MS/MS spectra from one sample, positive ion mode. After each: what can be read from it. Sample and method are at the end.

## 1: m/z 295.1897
71.0494:141[C4H7O+] 93.0700:203[C7H9+] 95.0856:295[C7H11+] 97.0649:109[C6H9O+] 99.0441:417[C5H7O2+] 99.0805:182[C6H11O+] 107.0855:251[C8H11+] 109.0648:246[C7H9O+] 111.0805:139[C7H11O+] 119.0855:144[C9H11+] 123.0804:243[C8H11O+] 125.0961:311[C8H13O+] 127.0753:124[C7H11O2+] 133.1012:148[C10H13+] 135.0804:310[C9H11O+] 137.0962:165[C9H13O+] 141.0910:104[C8H13O2+] 149.0962:133[C10H13O+] 153.0911:141[C9H13O2+] 157.1013:109[C12H13+] 159.1170:242[C12H15+] 173.1321:112[C13H17+] 193.1221:112[C12H17O2+] 199.0755:103 199.1479:113[C15H19+ loss of C2H8O4] 201.1274:146[C14H17O+ loss of C3H10O3] 211.0755:208 211.1329:101[C12H19O3+ loss of C5H8O] 219.0808:104 231.0904:245 237.0911:999 238.0944:204 249.1016:100 259.1696:102[C17H23O2+ loss of 2 H2O] 277.1798:124[C17H25O3+ loss of H2O] 295.1885:154[precursor]
Result: Ion C17H27O4+, likely [M+H]+ of C17H26O4; structure open. It comes off at 142 s.

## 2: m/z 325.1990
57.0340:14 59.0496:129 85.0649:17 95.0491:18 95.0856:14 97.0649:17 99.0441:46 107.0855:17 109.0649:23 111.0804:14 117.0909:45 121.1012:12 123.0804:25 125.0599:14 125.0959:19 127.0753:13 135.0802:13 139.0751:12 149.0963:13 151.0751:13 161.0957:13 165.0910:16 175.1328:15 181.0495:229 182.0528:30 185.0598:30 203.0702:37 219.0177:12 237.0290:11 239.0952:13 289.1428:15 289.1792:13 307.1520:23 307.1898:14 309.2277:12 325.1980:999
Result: Ranked ion formulas (unconfirmed): C18H29O5+ 0.60. If C18H29O5+: assigned ions: 307.1898 C18H27O4+, 289.1792 C18H25O3+, 181.0495 C9H9O4+, 175.1328 C9H19O3+, 165.0910 C10H13O2+, 161.0957 C11H13O+, 151.0751 C9H11O2+, 149.0963 C10H13O+, 139.0751 C8H11O2+, 135.0802 C9H11O+, 127.0753 C7H11O2+, 125.0959 C8H13O+, 125.0599 C7H9O2+, 123.0804 C8H11O+, 121.1012 C9H13+, 117.0909 C6H13O2+, 111.0804 C7H11O+, 109.0649 C7H9O+, 107.0855 C8H11+, 99.0441 C5H7O2+, 97.0649 C6H9O+, 95.0856 C7H11+, 95.0491 C6H7O+, 85.0649 C5H9O+, 59.0496 C3H7O+, 57.0340 C3H5O+. It comes off at 142 s.

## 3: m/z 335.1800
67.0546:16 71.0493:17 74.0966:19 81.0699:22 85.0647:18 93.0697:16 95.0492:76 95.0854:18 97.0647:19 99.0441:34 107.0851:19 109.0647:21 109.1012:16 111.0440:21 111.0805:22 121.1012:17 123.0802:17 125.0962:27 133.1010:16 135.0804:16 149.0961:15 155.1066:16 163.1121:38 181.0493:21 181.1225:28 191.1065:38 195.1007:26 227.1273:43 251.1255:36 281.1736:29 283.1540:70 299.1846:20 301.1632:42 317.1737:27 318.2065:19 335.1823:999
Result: Low-mass fragments fit 133.1010 C10H13+, 121.1012 C9H13+, 109.1012 C8H13+, 107.0851 C8H11+, 95.0854 C7H11+, 93.0697 C7H9+, 81.0699 C6H9+, 74.0966 C4H12N+, 67.0546 C5H7+. It comes off at 143 s.

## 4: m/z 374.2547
95.0491:172[C6H7O+] 95.0855:172[C7H11+] 97.0648:143[C6H9O+] 99.0442:306[C5H7O2+] 107.0856:199[C8H11+] 109.0649:172[C7H9O+] 109.1012:175[C8H13+] 111.0805:183[C7H11O+] 121.1014:139[C9H13+] 123.0804:204[C8H11O+] 125.0599:247[C7H9O2+] 125.0961:286[C8H13O+] 127.0754:193[C7H11O2+] 133.1013:119[C10H13+] 135.0802:126[C9H11O+] 137.0600:132[C8H9O2+] 137.0963:132[C9H13O+] 141.0909:147[C8H13O2+] 149.0962:125[C10H13O+] 151.0754:184[C9H11O2+] 153.0911:233[C9H13O2+] 155.1068:144[C9H15O2+] 163.1116:147[C11H15O+] 165.0912:149[C10H13O2+] 167.1072:145[C10H15O2+] 181.1225:156[C11H17O2+] 183.1016:164[C10H15O3+] 209.1173:999 211.1332:130[C12H19O3+] 275.1640:201[C17H23O3+ loss of C2H13NO3] 293.1747:813[C17H25O4+ loss of C2H11NO2] 294.1776:131 311.1844:902[C17H27O5+ loss of C2H9NO] 312.1878:164 321.1694:143 329.1969:196[C17H29O6+ loss of C2H7N]
Result: Ion C19H36NO6+, likely [M+NH4]+ of C19H32O6; structure open. It comes off at 143 s.

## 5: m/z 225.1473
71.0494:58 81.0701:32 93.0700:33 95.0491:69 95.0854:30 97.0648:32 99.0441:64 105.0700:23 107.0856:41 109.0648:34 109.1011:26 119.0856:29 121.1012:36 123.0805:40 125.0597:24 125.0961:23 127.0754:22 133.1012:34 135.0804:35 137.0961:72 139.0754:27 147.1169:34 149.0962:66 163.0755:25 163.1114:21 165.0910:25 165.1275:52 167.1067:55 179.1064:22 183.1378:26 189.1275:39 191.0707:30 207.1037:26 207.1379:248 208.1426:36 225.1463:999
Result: Neutral losses: H2O to 207.1379, C2H2O to 183.1378, C2H4O2 to 165.1275. Ranked ion formulas (unconfirmed): C13H21O3+ 0.90. If C13H21O3+: fragment formulas: 207.1379 C13H19O2+, 189.1275 C13H17O+, 183.1378 C11H19O2+, 179.1064 C11H15O2+, 167.1067 C10H15O2+, 165.1275 C11H17O+, 165.0910 C10H13O2+, 163.1114 C11H15O+, 163.0755 C10H11O2+, 149.0962 C10H13O+, 147.1169 C11H15+, 139.0754 C8H11O2+, 137.0961 C9H13O+, 135.0804 C9H11O+, 133.1012 C10H13+, 127.0754 C7H11O2+, 125.0961 C8H13O+, 125.0597 C7H9O2+, 123.0805 C8H11O+, 121.1012 C9H13+, 119.0856 C9H11+, 109.1011 C8H13+, 109.0648 C7H9O+, 107.0856 C8H11+, 105.0700 C8H9+, 99.0441 C5H7O2+, 97.0648 C6H9O+, 95.0854 C7H11+, 95.0491 C6H7O+, 93.0700 C7H9+, 81.0701 C6H9+, 71.0494 C4H7O+. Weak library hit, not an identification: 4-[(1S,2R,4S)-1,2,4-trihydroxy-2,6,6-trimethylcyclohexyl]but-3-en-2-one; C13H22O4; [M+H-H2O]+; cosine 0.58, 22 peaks. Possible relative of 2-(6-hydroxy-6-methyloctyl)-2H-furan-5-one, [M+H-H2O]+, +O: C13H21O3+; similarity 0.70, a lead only. It comes off at 144 s.

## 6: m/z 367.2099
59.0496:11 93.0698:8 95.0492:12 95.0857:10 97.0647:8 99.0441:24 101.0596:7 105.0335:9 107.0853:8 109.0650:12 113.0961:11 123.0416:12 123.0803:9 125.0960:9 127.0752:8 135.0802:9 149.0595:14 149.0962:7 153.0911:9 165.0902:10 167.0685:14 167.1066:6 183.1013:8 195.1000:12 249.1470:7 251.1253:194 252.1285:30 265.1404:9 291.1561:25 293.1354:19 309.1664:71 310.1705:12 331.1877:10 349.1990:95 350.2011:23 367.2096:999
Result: Reads as magnesium adduct ion (MgC16H36O5Cl+). It comes off at 145 s.

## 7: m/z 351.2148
59.0496:14[C3H7O+] 71.0495:5[C4H7O+] 81.0701:6[C6H9+] 85.0649:8[C5H9O+] 93.0699:6[C7H9+] 97.0648:7[C6H9O+] 99.0440:14[C5H7O2+] 105.0335:43[C7H5O+] 107.0858:10[C8H11+] 109.0647:10[C7H9O+] 111.0804:6[C7H11O+] 121.1010:6[C9H13+] 123.0804:10[C8H11O+] 125.0961:13[C8H13O+] 127.0753:7[C7H11O2+] 135.0803:6[C9H11O+] 137.0962:6[C9H13O+] 149.0599:19[C9H9O2+] 149.0959:6[C10H13O+] 153.0910:5[C9H13O2+] 159.0652:10[C7H11O4+] 167.0681:14[C7H12NaO3+] 207.1357:15[C11H20NaO2+] 230.0698:21 235.0939:21[C11H16NaO4+] 236.0970:6 251.1255:8[C12H20NaO4+] 267.0533:8 283.0260:9 293.1343:7[C14H22NaO5+ loss of C4H10] 293.1719:16[C15H26NaO4+ loss of C3H6O] 333.1665:23 333.2038:59[C18H30NaO4+ loss of H2O] 334.1674:6 334.2072:14 351.2148:999[precursor]
Result: Ion C18H32NaO5+, likely [M+Na]+ of C18H32O5; structure open. It comes off at 145 s.

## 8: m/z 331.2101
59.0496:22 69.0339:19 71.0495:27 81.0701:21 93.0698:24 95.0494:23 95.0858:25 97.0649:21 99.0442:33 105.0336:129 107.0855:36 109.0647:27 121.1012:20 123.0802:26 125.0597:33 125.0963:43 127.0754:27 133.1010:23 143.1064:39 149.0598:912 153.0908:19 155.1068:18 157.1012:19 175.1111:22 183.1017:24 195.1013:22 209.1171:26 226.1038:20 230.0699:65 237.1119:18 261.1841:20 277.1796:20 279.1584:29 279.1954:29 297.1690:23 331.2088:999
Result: Tentative composition C15H32NaO6+. Another ion of the same compound would help confirm this. It comes off at 146 s.

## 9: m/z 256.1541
71.0493:91[C4H7O+] 81.0701:170[C6H9+] 83.0493:94[C5H7O+] 83.0854:83[C6H11+] 85.0648:93[C5H9O+] 93.0700:148[C7H9+] 95.0491:152[C6H7O+] 95.0854:229[C7H11+] 97.0647:160[C6H9O+] 99.0441:294[C5H7O2+] 105.0335:999[C7H5O+] 106.0369:94 107.0855:145[C8H11+] 109.0650:100[C7H9O+] 109.1012:193[C8H13+] 111.0805:160[C7H11O+] 119.0856:154[C9H11+] 121.0283:162[C7H5O2+] 123.0804:223[C8H11O+] 133.1012:247[C10H13+] 135.1167:136[C10H15+] 137.0961:126[C9H13O+] 139.0754:152[C8H11O2+] 141.0910:557[C8H13O2+] 147.1164:107[C11H15+] 149.0598:376 151.1118:185[C10H15O+] 175.1114:92[C12H15O+ loss of CH7NO3] 179.0704:119[C10H11O3+ loss of C3H11NO] 179.1066:410[C11H15O2+ loss of C2H7NO2] 193.1221:106[C12H17O2+ loss of CH5NO2] 197.1169:137[C11H17O3+ loss of C2H5NO] 203.1066:155[C13H15O2+ loss of 2 H2O + NH3] 221.1174:208[C13H17O3+ loss of H2O + NH3] 229.0460:87 239.1271:184[C13H19O4+ loss of NH3]
Result: Ion C13H22NO4+, likely [M+NH4]+ of C13H18O4; structure open. It comes off at 146 s.

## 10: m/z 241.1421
57.0703:78[C4H9+] 67.0546:82[C5H7+] 69.0702:107[C5H9+] 71.0495:112[C4H7O+] 79.0545:83[C6H7+] 81.0701:187[C6H9+] 83.0492:99[C5H7O+] 93.0699:212[C7H9+] 95.0492:147[C6H7O+] 95.0855:345[C7H11+] 97.0648:160[C6H9O+] 99.0441:262[C5H7O2+] 101.0597:156[C5H9O2+] 105.0335:999[C7H5O+] 106.0369:135 107.0856:125[C8H11+] 119.0854:84[C9H11+] 121.1012:460[C9H13+] 123.0804:136[C8H11O+] 123.1167:146[C9H15+] 125.0962:210[C8H13O+] 129.0547:92[C6H9O3+] 137.0961:114[C9H13O+] 139.1117:359[C9H15O+] 149.0598:567 150.0632:92 163.1119:148[C11H15O+ loss of C2H6O3] 165.0911:117[C10H13O2+ loss of C3H8O2] 168.1385:116 181.1223:217[C11H17O2+ loss of C2H4O2] 183.1017:90[C10H15O3+ loss of C3H6O] 196.1331:587 203.1275:145[C10H19O4+ loss of C3H2] 205.1222:156[C13H17O2+ loss of 2 H2O] 223.1333:138[C13H19O3+ loss of H2O] 241.1432:607[precursor]
Result: Tentative composition C13H21O4+. It comes off at 147 s.
Ranked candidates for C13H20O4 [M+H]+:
bis(prop-2-enyl) heptanedioate, C=CCOC(=O)CCCCCC(=O)OCC=C, p=4%
C#CCOC(=O)CCCCCCCCC(=O)O (in silico), p=3%
9-acetyloxynona-2,7-dienyl acetate, CC(=O)OCC=CCCCC=CCOC(C)=O, p=3%
none of these, p=90%

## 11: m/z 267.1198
81.0701:27[C6H9+] 93.0699:23[C7H9+] 95.0492:22[C6H7O+] 95.0855:26[C7H11+] 97.0649:18[C6H9O+] 99.0441:41[C5H7O2+] 101.0598:21[C5H9O2+] 105.0336:72[C7H5O+] 105.0699:18[C8H9+] 107.0856:30[C8H11+] 109.0648:25[C7H9O+] 109.1011:18[C8H13+] 111.0804:18[C7H11O+] 119.0856:19[C9H11+] 121.0648:27[C8H9O+] 121.1013:35[C9H13+] 123.0805:29[C8H11O+] 127.0754:21[C7H11O2+] 133.1013:17[C10H13+] 135.0804:25[C9H11O+] 145.1012:26[C11H13+] 149.0595:19[C9H9O2+] 149.0957:18[C10H13O+] 161.1328:20 171.1169:21 173.0961:21[C12H13O+ loss of H7NaO4] 189.1272:31 191.1066:35[C12H15O2+ loss of H5NaO3] 197.0125:18 207.1378:30 209.1172:45[C12H17O3+ loss of H3NaO2] 231.1380:35 238.0861:25 249.1482:58 249.1973:40 267.1200:999[precursor]
Result: Tentative composition C12H20NaO5+. It comes off at 148 s.

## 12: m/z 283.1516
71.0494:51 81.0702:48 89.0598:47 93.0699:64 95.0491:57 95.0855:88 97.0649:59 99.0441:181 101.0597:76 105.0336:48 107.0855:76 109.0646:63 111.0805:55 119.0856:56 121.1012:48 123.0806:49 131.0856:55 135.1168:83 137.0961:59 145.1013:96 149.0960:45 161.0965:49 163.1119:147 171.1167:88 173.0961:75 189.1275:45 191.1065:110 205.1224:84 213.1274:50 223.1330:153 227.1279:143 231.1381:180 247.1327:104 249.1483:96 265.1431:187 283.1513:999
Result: Low-mass fragments fit 171.1167 C13H15+, 145.1013 C11H13+, 131.0856 C10H11+, 121.1012 C9H13+, 119.0856 C9H11+, 107.0855 C8H11+, 95.0855 C7H11+, 93.0699 C7H9+, 89.0598 C4H9O2+, 81.0702 C6H9+, 71.0494 C4H7O+. Possible markers: 89.0598 (polyethylene glycol unit). It comes off at 148 s.

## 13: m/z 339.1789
59.0497:85[C3H7O+] 69.0338:81[C4H5O+] 71.0495:90[C4H7O+] 81.0700:98[C6H9+] 93.0699:104[C7H9+] 95.0855:170[C7H11+] 97.0648:95[C6H9O+] 99.0442:212[C5H7O2+] 107.0855:93[C8H11+] 109.0649:182[C7H9O+] 109.1011:105[C8H13+] 111.0805:138[C7H11O+] 123.0419:111 123.0803:161[C8H11O+] 125.0598:97[C7H9O2+] 125.0961:155[C8H13O+] 127.0752:85[C7H11O2+] 127.1118:159[C8H15O+] 133.1012:87[C10H13+] 135.0806:109[C9H11O+] 139.0755:88[C8H11O2+] 149.0961:87[C10H13O+] 151.0752:115[C9H11O2+] 153.0915:150[C9H13O2+] 155.0693:108 163.1119:83[C11H15O+] 165.0908:123[C10H13O2+] 167.1066:93[C10H15O2+] 175.1116:81[C12H15O+] 195.1015:98[C11H15O3+] 222.0823:121 285.1467:77 303.1576:150[C18H23O4+ loss of 2 H2O] 303.1946:87 321.1689:195[C18H25O5+ loss of H2O] 339.1779:999[precursor]
Result: Composition C18H27O6+; not identified further. This scan alone may not settle the call. It comes off at 150 s.

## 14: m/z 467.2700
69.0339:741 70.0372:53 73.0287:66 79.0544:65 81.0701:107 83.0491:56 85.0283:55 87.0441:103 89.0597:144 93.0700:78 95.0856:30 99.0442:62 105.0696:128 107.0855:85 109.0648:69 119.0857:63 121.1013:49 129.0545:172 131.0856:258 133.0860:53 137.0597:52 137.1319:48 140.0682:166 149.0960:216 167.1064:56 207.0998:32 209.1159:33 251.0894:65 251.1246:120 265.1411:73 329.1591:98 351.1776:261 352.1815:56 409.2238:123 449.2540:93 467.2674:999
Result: Low-mass fragments fit 137.1319 C10H17+, 131.0856 C10H11+, 121.1013 C9H13+, 119.0857 C9H11+, 107.0855 C8H11+, 105.0696 C8H9+, 93.0700 C7H9+, 89.0597 C4H9O2+, 87.0441 C4H7O2+, 85.0283 C4H5O2+, 81.0701 C6H9+, 79.0544 C6H7+, 73.0287 C3H5O2+, 69.0339 C4H5O+. Possible markers: 89.0597 (polyethylene glycol unit). It comes off at 150 s.

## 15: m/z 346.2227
59.0496:591[C3H7O+] 60.0449:403 71.0494:441[C4H7O+] 81.0701:319[C6H9+] 83.0857:140[C6H11+] 85.0649:270[C5H9O+] 93.0700:232[C7H9+] 95.0491:147[C6H7O+] 95.0855:338[C7H11+] 97.1012:267[C7H13+] 99.0441:237[C5H7O2+] 99.0805:186[C6H11O+] 105.0700:169[C8H9+] 107.0855:729[C8H11+] 109.0648:138[C7H9O+] 109.1012:152[C8H13+] 121.1012:175[C9H13+] 123.0804:312[C8H11O+] 125.0598:331[C7H9O2+] 125.0961:999[C8H13O+] 127.0753:181[C7H11O2+] 127.1117:223[C8H15O+] 133.1013:156[C10H13+] 139.1117:137[C9H15O+] 141.0909:145[C8H13O2+] 143.1067:773[C8H15O2+] 151.0757:142[C9H11O2+] 155.1068:291[C9H15O2+] 189.1275:163[C13H17O+] 211.1685:138[C13H23O2+] 225.1122:203 275.2003:322 293.1743:290[C17H25O4+ loss of 2 H2O + NH3] 293.2107:307 311.1849:303[C17H27O5+ loss of H2O + NH3] 311.2213:150
Result: Tentative composition C17H32NO6+. It comes off at 151 s.

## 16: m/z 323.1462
59.0496:5[C3H7O+] 71.0494:7[C4H7O+] 81.0701:7[C6H9+] 85.0650:5[C5H9O+] 93.0699:6[C7H9+] 95.0494:6[C6H7O+] 95.0856:8[C7H11+] 99.0441:12[C5H7O2+] 107.0856:7[C8H11+] 109.0649:11[C7H9O+] 109.1014:7[C8H13+] 111.0800:6[C7H11O+] 119.0857:5[C9H11+] 121.0646:6[C8H9O+] 123.0803:12[C8H11O+] 125.0963:8[C8H13O+] 127.1119:5[C8H15O+] 135.0802:16[C9H11O+] 137.0958:5[C9H13O+] 149.0596:6[C9H9O2+] 153.0910:6[C9H13O2+] 165.0908:6[C10H13O2+] 287.1644:6 305.1366:5[C15H22NaO5+ loss of H2O] 305.1740:10 306.2058:17 323.1466:999[precursor]
Result: Composition C15H24NaO6+; not identified further. Another ion of the same compound would help confirm this. It comes off at 152 s.

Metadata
Organism or sample type: Homo sapiens
Mass spectrometer: Q Exactive
This injection: material: arm skin swab; extract: ethanol-water (9:1); method: C18 reverse phase, positive ESI, Q Exactive; time: day 1
